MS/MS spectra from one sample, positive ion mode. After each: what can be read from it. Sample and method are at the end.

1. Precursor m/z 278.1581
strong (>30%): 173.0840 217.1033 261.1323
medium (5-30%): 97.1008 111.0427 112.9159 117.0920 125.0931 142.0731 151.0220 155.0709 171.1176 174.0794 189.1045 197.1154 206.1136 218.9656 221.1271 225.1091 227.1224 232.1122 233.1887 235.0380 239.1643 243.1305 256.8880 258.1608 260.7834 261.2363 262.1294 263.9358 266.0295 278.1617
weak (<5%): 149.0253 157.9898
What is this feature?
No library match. Ranked ion formulas (unconfirmed): C16H24NOS+ 0.17. Neutral losses: NH3 to 261.1323. By mass alone: 97.1008 C7H13+. RT 183 s.

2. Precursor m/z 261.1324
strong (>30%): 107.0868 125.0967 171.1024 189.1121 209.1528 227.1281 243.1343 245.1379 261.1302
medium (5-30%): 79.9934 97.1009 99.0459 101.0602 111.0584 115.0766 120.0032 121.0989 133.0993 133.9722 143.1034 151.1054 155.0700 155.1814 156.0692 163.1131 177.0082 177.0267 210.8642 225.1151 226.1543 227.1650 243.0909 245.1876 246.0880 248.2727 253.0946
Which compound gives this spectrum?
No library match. Ranked ion formulas (unconfirmed): C12H21O6+ 0.43. By mass alone: 115.0766 C6H11O2+, 107.0868 C8H11+, 97.1009 C7H13+. RT 185 s.

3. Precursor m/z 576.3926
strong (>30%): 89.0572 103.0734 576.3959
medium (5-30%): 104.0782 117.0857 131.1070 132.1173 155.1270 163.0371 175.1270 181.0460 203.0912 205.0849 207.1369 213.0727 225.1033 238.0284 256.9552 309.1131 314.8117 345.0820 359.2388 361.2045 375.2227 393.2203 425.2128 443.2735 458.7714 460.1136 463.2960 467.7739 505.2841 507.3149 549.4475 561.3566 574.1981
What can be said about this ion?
Tentative composition C26H58NO12+. The call may need more than this one scan. Some main peaks are unassigned, so the spectrum may be mixed. RT 241 s.

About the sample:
Organism or sample type: Homo sapiens
MS platform: maXis
This injection: time: week 6.5; method: C18 positive ESI, maXis Q-TOF; treatment: common beauty products applied; clinical group: healthy; material: skin swab, Arm
Dataset: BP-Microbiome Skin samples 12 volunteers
